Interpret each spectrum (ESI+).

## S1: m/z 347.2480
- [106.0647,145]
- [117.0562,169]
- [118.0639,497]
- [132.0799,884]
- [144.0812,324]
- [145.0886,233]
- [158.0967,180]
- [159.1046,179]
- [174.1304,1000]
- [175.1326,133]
The ion at 174.1304 would be the monomer if this is a proton-bound dimer. Tentative formulas, best first: C16H35N4O2S+ (100% of fragment height). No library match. RT 29.9 min.

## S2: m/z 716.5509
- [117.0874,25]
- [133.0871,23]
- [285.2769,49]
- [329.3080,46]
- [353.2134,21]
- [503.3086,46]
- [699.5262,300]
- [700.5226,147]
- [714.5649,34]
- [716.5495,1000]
Losses from the precursor: NH3 to 699.5262. Tentative formulas, best first: C42H74N3O6+ (85% of fragment height). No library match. RT 30.0 min.

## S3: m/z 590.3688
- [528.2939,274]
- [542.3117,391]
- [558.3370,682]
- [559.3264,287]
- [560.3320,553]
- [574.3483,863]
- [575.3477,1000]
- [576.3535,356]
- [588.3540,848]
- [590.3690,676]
Losses from the precursor: CH5N to 559.3264, CH4O to 558.3370. Tentative formulas, best first: C33H52NO8+ (93% of fragment height). If right, neutral C33H51NO8, [M+H]+. Under C33H52NO8+: fragment formulas: 559.3264 C32H47O8+, 558.3370 C32H48NO7+, 542.3117 C31H44NO7+, 528.2939 C30H42NO7+. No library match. RT 30.2 min.

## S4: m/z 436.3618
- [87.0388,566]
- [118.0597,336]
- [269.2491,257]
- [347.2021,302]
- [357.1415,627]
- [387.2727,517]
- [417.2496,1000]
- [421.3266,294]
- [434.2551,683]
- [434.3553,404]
No confident formula. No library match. RT 30.2 min.

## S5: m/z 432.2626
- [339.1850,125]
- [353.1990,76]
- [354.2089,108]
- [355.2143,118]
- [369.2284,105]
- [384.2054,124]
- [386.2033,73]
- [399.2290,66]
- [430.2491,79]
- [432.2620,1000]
Tentative formulas, best first: C27H34N3O2+ (91% of fragment height). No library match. RT 30.3 min.

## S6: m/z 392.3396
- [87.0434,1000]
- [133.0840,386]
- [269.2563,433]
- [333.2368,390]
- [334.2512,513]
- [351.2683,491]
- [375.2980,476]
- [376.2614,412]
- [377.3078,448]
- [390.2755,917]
By mass alone: 87.0434 C4H7O2+. No confident formula. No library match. RT 30.3 min.

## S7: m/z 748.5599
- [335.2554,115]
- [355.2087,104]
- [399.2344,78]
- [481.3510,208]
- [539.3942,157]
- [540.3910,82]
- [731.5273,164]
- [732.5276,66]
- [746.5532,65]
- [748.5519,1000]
Losses from the precursor: NH3 to 731.5273. Tentative formulas, best first: C44H79NO6P+ (88% of fragment height). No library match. RT 30.5 min.

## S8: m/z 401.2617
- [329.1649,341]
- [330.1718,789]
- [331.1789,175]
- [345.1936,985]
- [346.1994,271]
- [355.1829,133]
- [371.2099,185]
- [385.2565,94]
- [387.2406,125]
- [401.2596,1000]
Tentative composition C27H33N2O+. Confidence 0.51. RT 30.5 min.
Peaks: 401.2596: C27H33N2O+ (precursor); 387.2406: C26H31N2O+ loss of CH2; 371.2099: C25H27N2O+ loss of C2H6; 345.1936: C23H25N2O+ loss of C4H8; 331.1789: C22H23N2O+ loss of C5H10; 329.1649: C22H21N2O+ loss of C5H12

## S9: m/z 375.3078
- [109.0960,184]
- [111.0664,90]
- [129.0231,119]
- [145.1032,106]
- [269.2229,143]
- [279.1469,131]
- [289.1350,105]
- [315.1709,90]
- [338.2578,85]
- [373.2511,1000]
No confident formula. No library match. RT 30.6 min.

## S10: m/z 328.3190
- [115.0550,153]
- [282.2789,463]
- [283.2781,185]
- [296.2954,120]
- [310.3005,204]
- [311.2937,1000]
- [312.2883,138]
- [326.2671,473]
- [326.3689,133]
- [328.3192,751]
Tentative composition C20H42NO2+. Confidence 0.59. RT 30.7 min.
Peaks: 328.3192: C20H42NO2+ (precursor); 312.2883: C19H38NO2+ loss of CH4; 311.2937: C20H39O2+ loss of NH3; 296.2954: C19H38NO+ loss of CH4O; 282.2789: C18H36NO+ loss of C2H6O

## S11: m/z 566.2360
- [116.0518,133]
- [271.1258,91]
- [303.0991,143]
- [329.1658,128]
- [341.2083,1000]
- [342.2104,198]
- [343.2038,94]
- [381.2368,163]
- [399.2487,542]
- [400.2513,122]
Tentative formulas, best first: C26H36N3O11+ (95% of fragment height). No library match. RT 31.3 min.

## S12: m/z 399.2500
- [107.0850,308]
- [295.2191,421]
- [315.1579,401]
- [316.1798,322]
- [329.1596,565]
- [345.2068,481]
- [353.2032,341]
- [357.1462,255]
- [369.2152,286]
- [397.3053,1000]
Losses from the precursor: C2H6O to 353.2032. No confident formula. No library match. RT 31.3 min.

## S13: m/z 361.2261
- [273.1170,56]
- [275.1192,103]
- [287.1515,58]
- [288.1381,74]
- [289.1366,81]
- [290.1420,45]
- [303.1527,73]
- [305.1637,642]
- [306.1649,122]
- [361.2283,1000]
C24H29N2O+; most likely C24H28N2O as [M+H]+. No structure assigned. Confidence 0.79. RT 31.5 min.
Peaks: 361.2283: C24H29N2O+ (precursor); 305.1637: C20H21N2O+ loss of C4H8; 288.1381: C20H18NO+ loss of C4H11N; 287.1515: C20H19N2+ loss of C4H10O; 275.1192: C18H15N2O+ loss of C6H14

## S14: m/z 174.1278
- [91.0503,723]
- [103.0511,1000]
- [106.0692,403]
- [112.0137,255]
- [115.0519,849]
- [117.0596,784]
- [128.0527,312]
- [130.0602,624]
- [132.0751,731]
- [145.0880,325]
C12H16N+; most likely C12H15N as [M+H]+. No structure assigned. Some main peaks are unassigned, so the spectrum may be mixed. RT 31.6 min.

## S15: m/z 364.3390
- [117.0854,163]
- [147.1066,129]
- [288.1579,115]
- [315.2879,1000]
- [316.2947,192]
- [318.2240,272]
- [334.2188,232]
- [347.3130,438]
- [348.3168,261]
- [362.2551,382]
Losses from the precursor: NH3 to 347.3130. No confident formula. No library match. RT 31.7 min.

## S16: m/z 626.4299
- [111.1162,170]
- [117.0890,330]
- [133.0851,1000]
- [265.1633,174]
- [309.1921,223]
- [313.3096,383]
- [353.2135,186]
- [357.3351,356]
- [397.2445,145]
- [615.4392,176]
By mass alone: 111.1162 C8H15+. Tentative formulas, best first: C34H60NO9+ (75% of fragment height). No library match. RT 31.9 min.

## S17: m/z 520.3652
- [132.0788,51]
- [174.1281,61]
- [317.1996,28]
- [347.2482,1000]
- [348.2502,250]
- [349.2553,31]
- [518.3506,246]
Tentative formulas, best first: C27H54NO6S+ (97% of fragment height). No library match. RT 32.2 min.

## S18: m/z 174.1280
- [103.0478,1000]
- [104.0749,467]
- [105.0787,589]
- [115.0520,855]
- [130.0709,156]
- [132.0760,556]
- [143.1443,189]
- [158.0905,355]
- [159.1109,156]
No confident formula. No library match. RT 32.5 min.

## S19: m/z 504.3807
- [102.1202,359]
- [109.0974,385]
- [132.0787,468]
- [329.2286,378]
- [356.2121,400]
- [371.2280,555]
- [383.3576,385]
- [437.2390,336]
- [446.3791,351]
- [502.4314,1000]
No confident formula. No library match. RT 32.6 min.

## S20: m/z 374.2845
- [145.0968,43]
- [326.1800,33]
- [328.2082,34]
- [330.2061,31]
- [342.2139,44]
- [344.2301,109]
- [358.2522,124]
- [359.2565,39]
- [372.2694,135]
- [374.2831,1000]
Tentative composition C27H36N+. RT 32.7 min.

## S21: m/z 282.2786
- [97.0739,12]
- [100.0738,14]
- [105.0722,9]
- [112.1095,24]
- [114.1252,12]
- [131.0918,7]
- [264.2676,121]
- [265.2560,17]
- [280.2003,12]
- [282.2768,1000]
C18H36NO+; most likely C18H35NO as [M+H]+. No structure assigned. Confidence 0.74. RT 32.7 min.
Peaks: 282.2768: C18H36NO+ (precursor); 264.2676: C18H34N+ loss of H2O; 100.0738: C5H10NO+ loss of C13H26

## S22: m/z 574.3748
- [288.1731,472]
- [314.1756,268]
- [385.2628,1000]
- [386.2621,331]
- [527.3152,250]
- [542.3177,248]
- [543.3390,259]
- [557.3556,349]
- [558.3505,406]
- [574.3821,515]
No confident formula. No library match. RT 32.9 min.

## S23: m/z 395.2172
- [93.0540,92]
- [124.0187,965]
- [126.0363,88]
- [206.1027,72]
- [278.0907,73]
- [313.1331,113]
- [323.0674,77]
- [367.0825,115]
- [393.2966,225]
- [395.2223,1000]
By mass alone: 93.0540 C3H9O3+. No confident formula. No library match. RT 33.2 min.

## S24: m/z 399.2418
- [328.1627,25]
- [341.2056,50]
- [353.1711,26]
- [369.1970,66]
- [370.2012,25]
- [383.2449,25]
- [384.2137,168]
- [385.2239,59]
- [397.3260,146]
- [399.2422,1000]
No confident formula. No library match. RT 33.5 min.

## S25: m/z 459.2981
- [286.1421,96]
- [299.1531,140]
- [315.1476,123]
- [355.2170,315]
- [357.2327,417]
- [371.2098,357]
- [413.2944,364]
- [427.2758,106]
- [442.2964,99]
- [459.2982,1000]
Tentative formulas, best first: C23H44N2O5P+ (89% of fragment height); C30H39N2O2+ (90% of fragment height). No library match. RT 33.5 min.

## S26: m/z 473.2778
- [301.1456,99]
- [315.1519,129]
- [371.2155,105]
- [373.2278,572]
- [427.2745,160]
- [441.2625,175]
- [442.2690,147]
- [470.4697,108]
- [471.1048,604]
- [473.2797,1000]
No confident formula. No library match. RT 33.5 min.

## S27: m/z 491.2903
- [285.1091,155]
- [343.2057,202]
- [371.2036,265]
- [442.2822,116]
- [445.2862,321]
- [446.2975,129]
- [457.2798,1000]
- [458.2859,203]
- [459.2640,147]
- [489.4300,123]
Losses from the precursor: CH4O to 459.2640, CH2O2 to 445.2862. No confident formula. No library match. RT 33.5 min.

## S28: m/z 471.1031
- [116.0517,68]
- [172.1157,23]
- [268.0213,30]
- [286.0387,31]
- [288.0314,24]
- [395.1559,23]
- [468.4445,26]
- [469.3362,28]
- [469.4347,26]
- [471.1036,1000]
Losses from the precursor: C8H13NO5 to 268.0213. No confident formula. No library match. RT 34.0 min.

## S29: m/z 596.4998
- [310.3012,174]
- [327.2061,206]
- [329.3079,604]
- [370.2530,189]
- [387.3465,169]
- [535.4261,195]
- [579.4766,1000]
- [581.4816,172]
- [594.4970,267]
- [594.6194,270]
Tentative formulas, best first: C34H66N3O5+ (72% of fragment height). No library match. RT 34.4 min.

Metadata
Species: Bacteria (unidentified marine isolate)
Acquired on: micrOTOF-Q II
Preparation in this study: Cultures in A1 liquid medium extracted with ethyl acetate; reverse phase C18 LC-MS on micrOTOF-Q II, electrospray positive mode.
Run details: medium: A1 liquid medium; method: C18 reverse phase, ESI positive, micrOTOF-Q II; insecticidal activity class: C; extract: ethyl acetate; material: bacterial culture extract
Dataset: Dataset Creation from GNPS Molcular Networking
Keywords: Marine, Bacteria
